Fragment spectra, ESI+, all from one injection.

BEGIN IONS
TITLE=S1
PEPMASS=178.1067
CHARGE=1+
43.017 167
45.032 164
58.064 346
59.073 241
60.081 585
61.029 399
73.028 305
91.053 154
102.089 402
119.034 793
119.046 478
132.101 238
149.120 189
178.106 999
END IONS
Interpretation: Precursor loses CH2O2 to 132.101, C3H9N to 119.034. Ion formula probably C7H16NO4+. Another ion of the same compound would help confirm this. (p = 0.56). RT 24.3 min.

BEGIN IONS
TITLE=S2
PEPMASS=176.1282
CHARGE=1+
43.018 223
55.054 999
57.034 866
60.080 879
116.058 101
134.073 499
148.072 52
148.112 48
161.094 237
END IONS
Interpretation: Low-mass fragments fit 60.080 C3H10N+, 55.054 C4H7+, 43.018 C2H3O+. No formula scored well. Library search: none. RT 24.4 min.

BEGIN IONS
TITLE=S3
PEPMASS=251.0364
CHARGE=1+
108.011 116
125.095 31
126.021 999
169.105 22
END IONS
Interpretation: [2M+H]+ of C2H7NO3S; best candidate, uncertain: Taurine, NCCS(=O)(=O)O. Another ion of the same compound would help confirm this. (p = 0.52). RT 24.4 min.

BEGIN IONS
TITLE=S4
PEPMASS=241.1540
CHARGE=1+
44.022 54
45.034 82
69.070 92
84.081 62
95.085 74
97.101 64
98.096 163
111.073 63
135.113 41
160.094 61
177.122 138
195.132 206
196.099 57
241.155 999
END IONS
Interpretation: Ion formula probably C12H21N2O3+. The call may need more than this one scan. (p = 0.56). RT 24.4 min.

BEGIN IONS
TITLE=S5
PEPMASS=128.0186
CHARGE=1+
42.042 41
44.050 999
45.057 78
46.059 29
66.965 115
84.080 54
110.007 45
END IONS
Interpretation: No formula scored well. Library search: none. RT 24.5 min.

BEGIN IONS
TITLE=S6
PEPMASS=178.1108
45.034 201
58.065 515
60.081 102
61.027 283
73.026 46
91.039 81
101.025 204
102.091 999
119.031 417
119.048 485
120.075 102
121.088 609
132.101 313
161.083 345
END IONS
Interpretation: Low-mass fragments fit 60.081 C3H10N+, 58.065 C3H8N+. No formula scored well. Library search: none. RT 24.6 min.

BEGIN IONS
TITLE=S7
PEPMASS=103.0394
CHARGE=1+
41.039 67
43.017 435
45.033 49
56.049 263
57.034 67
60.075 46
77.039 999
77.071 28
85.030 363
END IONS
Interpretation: Precursor loses H2O to 85.030. Low-mass fragments fit 41.039 C3H5+. No formula scored well. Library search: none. RT 24.6 min.

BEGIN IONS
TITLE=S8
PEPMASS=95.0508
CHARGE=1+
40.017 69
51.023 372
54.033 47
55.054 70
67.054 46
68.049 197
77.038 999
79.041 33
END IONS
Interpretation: Low-mass fragments fit 55.054 C4H7+, 51.023 C4H3+. No formula scored well. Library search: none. RT 24.6 min.

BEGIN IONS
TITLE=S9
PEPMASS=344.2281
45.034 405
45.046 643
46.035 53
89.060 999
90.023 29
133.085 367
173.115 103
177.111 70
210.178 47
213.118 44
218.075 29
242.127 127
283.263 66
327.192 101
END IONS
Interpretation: [M+NH4]+ of C14H30O8, probably heptaethylene glycol, OCCOCCOCCOCCOCCOCCOCCO. Class: Organooxygen compounds. This scan alone may not settle the call. (p = 0.84). RT 24.8 min.
Ranked candidates for C14H30O8 [M+NH4]+: heptaethylene glycol, OCCOCCOCCOCCOCCOCCOCCO: 84%; none of these: 16%

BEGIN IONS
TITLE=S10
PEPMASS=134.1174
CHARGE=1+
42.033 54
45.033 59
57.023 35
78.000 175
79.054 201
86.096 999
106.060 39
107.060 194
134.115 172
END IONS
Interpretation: Main product ions: 86.096 C5H12N+, 45.033 C2H5O+. Ion C6H16NO2+, likely [M+H]+ of C6H15NO2; structure open. (p = 0.90). RT 24.8 min.

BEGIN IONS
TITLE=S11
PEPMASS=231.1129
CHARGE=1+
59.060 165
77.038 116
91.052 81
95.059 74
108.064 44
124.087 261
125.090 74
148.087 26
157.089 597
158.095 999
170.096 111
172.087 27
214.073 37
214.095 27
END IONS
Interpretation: Ion formula probably C13H15N2O2+. (p = 0.72). RT 24.8 min.

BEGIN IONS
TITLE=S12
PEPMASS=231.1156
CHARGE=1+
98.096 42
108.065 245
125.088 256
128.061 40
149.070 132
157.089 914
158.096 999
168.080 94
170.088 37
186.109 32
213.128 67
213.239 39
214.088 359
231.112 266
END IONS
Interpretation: Precursor loses NH3 to 214.088. No formula scored well. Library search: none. RT 24.8 min.

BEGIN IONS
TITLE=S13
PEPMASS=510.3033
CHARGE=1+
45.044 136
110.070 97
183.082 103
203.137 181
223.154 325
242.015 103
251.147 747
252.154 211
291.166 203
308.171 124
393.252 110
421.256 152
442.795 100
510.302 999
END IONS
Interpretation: Assigned ions: 421.256 C20H33N6O4+, 308.171 C14H22N5O3+, 291.166 C11H23N4O5+, 223.154 C10H23O5+. Ion formula probably C23H40N7O6+. (p = 0.61). RT 24.9 min.
Ranked candidates for C23H39N7O6 [M+H]+: CC(C)CC(NC(=O)CNC(=O)C(CC(C)C)NC(=O)C(N)Cc1cnc[nH]1)C(=O)NC(C)C(=O)O: 38%; none of these: 62%

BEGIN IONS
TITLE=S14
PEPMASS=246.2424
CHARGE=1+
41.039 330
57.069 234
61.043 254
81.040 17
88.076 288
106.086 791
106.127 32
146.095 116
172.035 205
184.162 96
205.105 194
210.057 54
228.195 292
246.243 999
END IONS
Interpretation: Main product ions: 106.086 C4H12NO2+, 88.076 C4H10NO+, 57.069 C4H9+, 41.039 C3H5+. Ion formula C14H32NO2+; adduct and structure open. (p = 0.96). RT 24.9 min.
Ranked candidates for C14H28O2 [M+NH4]+: Myristic acid, CCCCCCCCCCCCCC(=O)O: 30%; none of these: 70%

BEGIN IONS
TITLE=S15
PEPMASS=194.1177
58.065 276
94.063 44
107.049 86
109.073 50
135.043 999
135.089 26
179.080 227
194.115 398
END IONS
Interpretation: Precursor loses C3H9N to 135.043. [M]+ of C11H16NO2; best candidate, uncertain: (4-carboxyphenyl)methyl-trimethylazanium, C[N+](C)(C)Cc1ccc(C(=O)O)cc1. (p = 0.56). RT 25.0 min.
Ranked candidates for C11H16NO2 [M]+: (4-carboxyphenyl)methyl-trimethylazanium, C[N+](C)(C)Cc1ccc(C(=O)O)cc1: 56%; (3-carboxyphenyl)methyl-trimethylazanium, C[N+](C)(C)Cc1cccc(C(=O)O)c1: 6%; none of these: 38%

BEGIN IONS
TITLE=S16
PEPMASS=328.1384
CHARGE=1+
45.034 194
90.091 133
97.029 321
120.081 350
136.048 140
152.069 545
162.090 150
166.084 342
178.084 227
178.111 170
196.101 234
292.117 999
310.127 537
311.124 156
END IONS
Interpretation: Precursor loses H2O to 310.127, 2 H2O to 292.117. Ion C15H22NO7+, likely [M+H]+ of C15H21NO7; structure open. (p = 0.75). RT 25.1 min.

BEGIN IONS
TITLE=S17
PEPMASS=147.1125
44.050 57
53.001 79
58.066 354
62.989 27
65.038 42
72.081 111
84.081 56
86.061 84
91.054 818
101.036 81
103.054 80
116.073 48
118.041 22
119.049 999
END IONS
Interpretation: Precursor loses C2H5NO2 to 72.081. Low-mass fragments fit 84.081 C5H10N+, 72.081 C4H10N+. No formula scored well. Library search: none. RT 25.2 min.

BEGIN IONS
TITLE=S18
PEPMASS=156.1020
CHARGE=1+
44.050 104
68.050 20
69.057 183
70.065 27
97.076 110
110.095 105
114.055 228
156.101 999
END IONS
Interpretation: Precursor loses C3H6 to 114.055, CH2O2 to 110.095. Main product ions: 114.055 C5H8NO2+, 110.095 C7H12N+. Ion C8H14NO2+, likely [M+H]+ of C8H13NO2; structure open. (p = 0.90). RT 25.2 min.

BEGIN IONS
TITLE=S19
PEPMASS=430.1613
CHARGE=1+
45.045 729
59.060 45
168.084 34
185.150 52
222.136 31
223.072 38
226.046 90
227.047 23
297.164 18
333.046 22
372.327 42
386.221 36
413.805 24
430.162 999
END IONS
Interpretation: Candidate ion formulas, none certain: C16H29N3NaO7S+ (65% of fragment height). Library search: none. RT 25.3 min.

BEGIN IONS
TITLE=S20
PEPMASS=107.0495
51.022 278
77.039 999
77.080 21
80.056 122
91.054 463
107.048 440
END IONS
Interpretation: Precursor loses CH2O to 77.039. Low-mass fragments fit 91.054 C7H7+, 77.039 C6H5+, 51.022 C4H3+. Commonly read as 91.054 (benzyl or tropylium), though other structures fit. No formula scored well. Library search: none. RT 25.3 min.

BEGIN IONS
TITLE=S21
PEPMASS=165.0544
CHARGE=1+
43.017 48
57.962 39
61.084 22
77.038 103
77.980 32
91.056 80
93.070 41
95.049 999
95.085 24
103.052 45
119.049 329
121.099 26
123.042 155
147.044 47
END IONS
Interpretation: Precursor loses CH2O2 to 119.049. Ion formula C9H9O3+; adduct and structure open. This scan alone may not settle the call. (p = 0.98). RT 25.4 min.

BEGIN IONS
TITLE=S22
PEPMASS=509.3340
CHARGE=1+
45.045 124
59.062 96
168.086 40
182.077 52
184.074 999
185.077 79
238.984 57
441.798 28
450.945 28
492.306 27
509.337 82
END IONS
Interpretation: Ion formula probably C24H50N2O7P+. (p = 0.76). RT 25.4 min.

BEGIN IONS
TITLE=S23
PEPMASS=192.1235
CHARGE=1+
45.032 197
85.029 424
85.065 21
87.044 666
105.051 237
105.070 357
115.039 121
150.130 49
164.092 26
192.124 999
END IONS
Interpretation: Low-mass fragments fit 87.044 C4H7O2+. No formula scored well. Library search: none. RT 25.5 min.

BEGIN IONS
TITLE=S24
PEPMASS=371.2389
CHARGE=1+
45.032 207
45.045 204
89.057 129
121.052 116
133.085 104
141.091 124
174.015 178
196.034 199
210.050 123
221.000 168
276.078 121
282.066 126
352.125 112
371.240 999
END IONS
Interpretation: Low-mass fragments fit 141.091 C8H13O2+. No formula scored well. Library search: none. RT 25.6 min.

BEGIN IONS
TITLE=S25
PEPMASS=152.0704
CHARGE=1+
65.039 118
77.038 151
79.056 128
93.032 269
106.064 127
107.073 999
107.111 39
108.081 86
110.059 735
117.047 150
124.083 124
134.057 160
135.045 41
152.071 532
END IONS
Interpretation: Precursor loses C2H2O to 110.059, C2H5NO2 to 77.038. Ion formula C8H10NO2+; adduct and structure open. This scan alone may not settle the call. (p = 0.97). RT 25.7 min.
Ranked candidates: 2-(6-methyl-3-pyridinyl)acetic acid, Cc1ccc(CC(=O)O)cn1 as [M+H]+: 11%; 1,6-dimethylpyridin-1-ium-2-carboxylic acid, Cc1cccc(C(=O)O)[n+]1C as [M]+: 4%; 2-(1-methylpyridin-1-ium-4-yl)acetic acid, C[n+]1ccc(CC(=O)O)cc1 as [M]+: 4%; 2-(3-methylpyridin-1-ium-1-yl)acetic acid, Cc1ccc[n+](CC(=O)O)c1 as [M]+: 3%; none of these: 78%

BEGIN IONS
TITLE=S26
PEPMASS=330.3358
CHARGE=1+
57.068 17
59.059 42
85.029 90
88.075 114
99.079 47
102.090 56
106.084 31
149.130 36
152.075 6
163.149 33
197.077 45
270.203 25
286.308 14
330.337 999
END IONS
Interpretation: Fragment formulas: 163.149 C12H19+, 88.075 C4H10NO+. Ion formula C20H44NO2+; adduct and structure open. RT 25.7 min.

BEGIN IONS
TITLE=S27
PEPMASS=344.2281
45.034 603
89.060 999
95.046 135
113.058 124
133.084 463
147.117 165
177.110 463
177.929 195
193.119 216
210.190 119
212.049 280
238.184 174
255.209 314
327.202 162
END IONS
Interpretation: Precursor loses NH3 to 327.202. Ion formula C14H34NO8+; adduct and structure open. This scan alone may not settle the call. RT 26.0 min.

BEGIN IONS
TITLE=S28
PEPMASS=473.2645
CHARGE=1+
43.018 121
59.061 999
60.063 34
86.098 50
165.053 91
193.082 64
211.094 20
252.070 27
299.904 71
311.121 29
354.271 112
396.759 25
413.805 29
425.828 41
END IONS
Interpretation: Low-mass fragments fit 59.061 C2H7N2+, 43.018 C2H3O+. No formula scored well. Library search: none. RT 26.2 min.

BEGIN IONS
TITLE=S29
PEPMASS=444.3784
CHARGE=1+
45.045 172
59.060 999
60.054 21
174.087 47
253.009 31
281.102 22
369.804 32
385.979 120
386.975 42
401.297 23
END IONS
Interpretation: Low-mass fragments fit 59.060 C2H7N2+. Candidate ion formulas, none certain: C24H50N3O4+ (36% of fragment height). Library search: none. RT 26.3 min.

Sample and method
Source: Homo sapiens
Instrument: 6545 Q-TOF LC/MS
Study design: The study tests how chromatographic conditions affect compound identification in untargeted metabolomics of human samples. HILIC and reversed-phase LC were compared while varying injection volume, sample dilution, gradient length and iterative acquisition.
This injection: dose: 10 uL injection
Dataset: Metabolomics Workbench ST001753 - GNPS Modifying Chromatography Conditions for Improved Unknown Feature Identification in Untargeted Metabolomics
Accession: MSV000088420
